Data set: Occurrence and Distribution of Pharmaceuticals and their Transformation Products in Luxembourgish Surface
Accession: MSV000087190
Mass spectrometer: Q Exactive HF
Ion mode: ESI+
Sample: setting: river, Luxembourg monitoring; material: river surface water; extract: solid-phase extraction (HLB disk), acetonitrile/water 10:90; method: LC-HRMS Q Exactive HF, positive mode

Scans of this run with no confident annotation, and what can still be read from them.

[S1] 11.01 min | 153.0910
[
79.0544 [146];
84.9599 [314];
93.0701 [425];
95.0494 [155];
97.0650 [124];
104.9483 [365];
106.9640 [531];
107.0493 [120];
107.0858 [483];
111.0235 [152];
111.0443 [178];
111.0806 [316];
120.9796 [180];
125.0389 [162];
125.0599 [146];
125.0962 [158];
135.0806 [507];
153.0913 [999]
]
Ion formula C9H13O2+; adduct and structure open. (p = 0.96).
Assigned peaks: 153.0913: C9H13O2+ precursor | 135.0806: C9H11O+ | 125.0962: C8H13O+ | 125.0599: C7H9O2+ | 111.0806: C7H11O+ | 111.0443: C6H7O2+ | 107.0858: C8H11+ | 107.0493: C7H7O+ | 97.0650: C6H9O+ | 95.0494: C6H7O+ | 93.0701: C7H9+ | 79.0544: C6H7+

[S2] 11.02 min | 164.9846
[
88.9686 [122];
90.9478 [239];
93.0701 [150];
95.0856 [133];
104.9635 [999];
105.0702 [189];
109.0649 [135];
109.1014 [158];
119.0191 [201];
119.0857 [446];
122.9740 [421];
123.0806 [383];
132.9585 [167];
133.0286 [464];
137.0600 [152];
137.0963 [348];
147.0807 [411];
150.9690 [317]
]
Reads as iron adduct ion (FeC3H9O4+). A better scan would help confirm this. (p = 0.95)

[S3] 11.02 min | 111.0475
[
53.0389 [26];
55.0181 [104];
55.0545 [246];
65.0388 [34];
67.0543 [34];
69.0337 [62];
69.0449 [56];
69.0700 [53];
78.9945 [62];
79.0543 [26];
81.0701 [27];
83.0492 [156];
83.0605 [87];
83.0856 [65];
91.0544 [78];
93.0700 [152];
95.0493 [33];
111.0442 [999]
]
Unassigned.

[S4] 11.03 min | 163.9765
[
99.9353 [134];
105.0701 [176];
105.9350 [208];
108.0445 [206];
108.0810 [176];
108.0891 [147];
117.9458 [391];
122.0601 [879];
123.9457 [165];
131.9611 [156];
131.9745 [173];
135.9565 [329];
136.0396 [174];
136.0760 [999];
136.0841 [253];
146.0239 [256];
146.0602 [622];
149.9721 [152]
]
Reads as inorganic or metal-containing ion. A better scan would help confirm this. (p = 0.78)

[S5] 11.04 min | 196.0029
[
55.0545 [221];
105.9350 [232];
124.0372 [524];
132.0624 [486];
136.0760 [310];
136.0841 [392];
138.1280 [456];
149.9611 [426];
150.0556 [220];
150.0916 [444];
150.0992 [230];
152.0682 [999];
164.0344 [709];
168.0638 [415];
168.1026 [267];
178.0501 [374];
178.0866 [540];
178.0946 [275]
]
Reads as iron adduct ion (FeC4H12O5+). A better scan would help confirm this. (p = 0.95)

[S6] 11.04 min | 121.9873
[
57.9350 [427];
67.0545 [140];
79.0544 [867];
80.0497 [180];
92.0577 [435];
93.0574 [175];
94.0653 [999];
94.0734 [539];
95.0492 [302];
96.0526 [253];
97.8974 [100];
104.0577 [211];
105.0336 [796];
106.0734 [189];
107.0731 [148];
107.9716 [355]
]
Not annotated.

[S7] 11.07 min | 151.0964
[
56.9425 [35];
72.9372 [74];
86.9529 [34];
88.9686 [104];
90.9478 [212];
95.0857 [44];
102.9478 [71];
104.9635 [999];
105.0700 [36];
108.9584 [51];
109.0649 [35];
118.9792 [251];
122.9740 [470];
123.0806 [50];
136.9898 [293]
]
Likely formula C6H14O4 ([M+H]+, ion C6H15O4+). Some main peaks are unassigned, so the spectrum may be mixed.

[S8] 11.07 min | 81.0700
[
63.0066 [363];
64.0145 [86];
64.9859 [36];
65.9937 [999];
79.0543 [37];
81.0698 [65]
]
Ion formula C6H9+; adduct and structure open. Possibly formed in the source.

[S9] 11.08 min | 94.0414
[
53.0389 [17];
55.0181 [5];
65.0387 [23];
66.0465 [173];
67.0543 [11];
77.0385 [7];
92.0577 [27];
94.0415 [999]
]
Neutral losses: CO to 66.0465. By mass alone: 65.0387 C5H5+, 53.0389 C4H5+.

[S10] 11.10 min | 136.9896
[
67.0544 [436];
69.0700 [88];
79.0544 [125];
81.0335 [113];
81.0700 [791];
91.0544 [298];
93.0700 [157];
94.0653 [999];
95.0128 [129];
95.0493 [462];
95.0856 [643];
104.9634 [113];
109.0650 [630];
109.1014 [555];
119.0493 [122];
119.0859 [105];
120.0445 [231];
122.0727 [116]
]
Neutral losses: CH4O to 104.9634.

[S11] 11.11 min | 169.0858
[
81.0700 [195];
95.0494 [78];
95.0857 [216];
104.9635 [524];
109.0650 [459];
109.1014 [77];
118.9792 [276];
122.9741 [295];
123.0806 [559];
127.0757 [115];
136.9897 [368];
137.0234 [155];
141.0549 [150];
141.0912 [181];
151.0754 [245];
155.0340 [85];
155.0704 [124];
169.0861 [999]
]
Likely formula C9H12O3 ([M+H]+, ion C9H13O3+). (p = 0.75).
Assigned peaks: 169.0861: C9H13O3+ precursor | 155.0704: C8H11O3+ | 151.0754: C9H11O2+ | 141.0912: C8H13O2+ | 141.0549: C7H9O3+ | 127.0757: C7H11O2+ | 123.0806: C8H11O+ | 109.0650: C7H9O+ | 95.0857: C7H11+ | 95.0494: C6H7O+ | 81.0700: C6H9+
Possible structures for C9H12O3 [M+H]+ (probability): Epoxyoxophorone, CC1(C)CC(=O)C2OC2(C)C1=O 10% | something else 90%

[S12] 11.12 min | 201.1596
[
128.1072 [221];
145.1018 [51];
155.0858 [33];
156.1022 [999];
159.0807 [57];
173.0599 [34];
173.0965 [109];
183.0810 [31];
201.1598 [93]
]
Likely formula C10H20N2O2 ([M+H]+, ion C10H21N2O2+). (p = 0.87).
Assigned peaks: 201.1598: C10H21N2O2+ precursor | 156.1022: C8H14NO2+ | 128.1072: C7H14NO+

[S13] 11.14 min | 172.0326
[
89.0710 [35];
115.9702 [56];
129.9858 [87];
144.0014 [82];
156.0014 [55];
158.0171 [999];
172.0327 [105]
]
Reads as metal adduct ion. (p = 0.56)

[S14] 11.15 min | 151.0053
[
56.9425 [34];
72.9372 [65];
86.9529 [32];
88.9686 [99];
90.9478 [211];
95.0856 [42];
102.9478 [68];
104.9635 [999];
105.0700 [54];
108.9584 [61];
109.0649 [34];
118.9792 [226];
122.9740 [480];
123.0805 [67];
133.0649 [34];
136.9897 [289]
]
Reads as inorganic or metal-containing ion. (p = 0.80)

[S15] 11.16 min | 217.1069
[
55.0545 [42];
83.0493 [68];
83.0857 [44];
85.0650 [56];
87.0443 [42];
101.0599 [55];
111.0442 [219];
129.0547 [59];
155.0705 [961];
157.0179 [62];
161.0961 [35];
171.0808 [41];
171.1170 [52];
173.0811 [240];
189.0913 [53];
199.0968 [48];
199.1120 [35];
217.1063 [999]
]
Tentatively Lactone G (AA-DEG), O=C1CCCCC(=O)OCCOCCO1 or a related isomer (C10H16O5, [M+H]+). (p = 0.60).
Assigned peaks: 217.1063: C10H17O5+ precursor | 199.0968: C10H15O4+ | 173.0811: C8H13O4+ | 155.0705: C8H11O3+ | 129.0547: C6H9O3+ | 111.0442: C6H7O2+ | 101.0599: C5H9O2+ | 87.0443: C4H7O2+ | 85.0650: C5H9O+ | 83.0857: C6H11+ | 83.0493: C5H7O+ | 55.0545: C4H7+
Possible structures for C10H16O5 [M+H]+ (probability): Lactone G (AA-DEG), O=C1CCCCC(=O)OCCOCCO1 45% | something else 55%

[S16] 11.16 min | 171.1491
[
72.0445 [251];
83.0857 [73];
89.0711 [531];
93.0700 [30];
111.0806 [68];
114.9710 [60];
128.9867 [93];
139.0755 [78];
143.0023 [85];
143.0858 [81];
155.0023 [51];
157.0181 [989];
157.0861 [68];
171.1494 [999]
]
Tentative composition C9H19N2O+.

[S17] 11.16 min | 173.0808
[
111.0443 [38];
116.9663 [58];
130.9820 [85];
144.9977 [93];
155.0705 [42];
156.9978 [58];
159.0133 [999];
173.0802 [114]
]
Ion formula C8H13O4+; adduct and structure open. Possibly formed in the source. Some main peaks are unassigned, so the spectrum may be mixed.

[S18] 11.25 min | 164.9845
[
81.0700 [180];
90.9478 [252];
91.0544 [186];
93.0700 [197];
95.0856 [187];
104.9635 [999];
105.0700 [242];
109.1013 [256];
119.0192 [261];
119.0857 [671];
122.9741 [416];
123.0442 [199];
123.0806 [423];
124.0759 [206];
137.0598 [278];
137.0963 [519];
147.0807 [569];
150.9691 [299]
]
Reads as iron adduct ion (FeC3H9O4+). A better scan would help confirm this. (p = 0.95)

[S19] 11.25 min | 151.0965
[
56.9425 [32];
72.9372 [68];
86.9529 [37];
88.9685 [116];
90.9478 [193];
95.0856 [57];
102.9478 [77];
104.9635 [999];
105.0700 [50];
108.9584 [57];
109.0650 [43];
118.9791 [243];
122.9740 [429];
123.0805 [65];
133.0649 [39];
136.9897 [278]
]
Likely formula C6H14O4 ([M+H]+, ion C6H15O4+). Some main peaks are unassigned, so the spectrum may be mixed.

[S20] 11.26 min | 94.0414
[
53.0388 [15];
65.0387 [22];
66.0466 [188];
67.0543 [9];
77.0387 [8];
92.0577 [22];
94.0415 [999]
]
Neutral losses: CO to 66.0466. By mass alone: 65.0387 C5H5+, 53.0388 C4H5+.

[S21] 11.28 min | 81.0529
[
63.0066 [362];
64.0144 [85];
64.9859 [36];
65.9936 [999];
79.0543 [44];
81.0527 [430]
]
Tentative composition C5H6N+. The selected precursor is its M+1 isotope peak.

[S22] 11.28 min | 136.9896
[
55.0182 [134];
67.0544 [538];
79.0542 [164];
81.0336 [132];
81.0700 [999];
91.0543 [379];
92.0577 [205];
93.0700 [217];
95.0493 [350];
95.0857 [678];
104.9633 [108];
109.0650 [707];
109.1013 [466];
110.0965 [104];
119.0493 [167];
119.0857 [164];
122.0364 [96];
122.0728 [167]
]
Neutral losses: CH4O to 104.9633. By mass alone: 55.0182 C3H3O+.

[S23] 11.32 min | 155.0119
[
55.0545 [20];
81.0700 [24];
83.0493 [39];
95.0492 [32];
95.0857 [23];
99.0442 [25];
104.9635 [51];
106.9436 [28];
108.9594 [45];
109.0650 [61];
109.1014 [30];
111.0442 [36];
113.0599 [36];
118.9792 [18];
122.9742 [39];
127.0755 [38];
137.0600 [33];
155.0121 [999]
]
Reads as iron adduct ion (FeCH11N2O3+). (p = 0.97)

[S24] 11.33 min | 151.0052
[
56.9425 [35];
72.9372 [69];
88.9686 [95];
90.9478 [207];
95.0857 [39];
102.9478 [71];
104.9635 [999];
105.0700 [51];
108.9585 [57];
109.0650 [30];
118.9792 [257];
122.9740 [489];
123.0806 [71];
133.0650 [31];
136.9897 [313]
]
Reads as inorganic or metal-containing ion. (p = 0.80)

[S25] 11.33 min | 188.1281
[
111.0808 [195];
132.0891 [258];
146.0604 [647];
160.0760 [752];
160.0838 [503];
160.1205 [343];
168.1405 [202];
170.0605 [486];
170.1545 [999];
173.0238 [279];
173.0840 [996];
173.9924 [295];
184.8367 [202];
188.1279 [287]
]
Ion formula C9H18NO3+; adduct and structure open. A better scan would help confirm this.
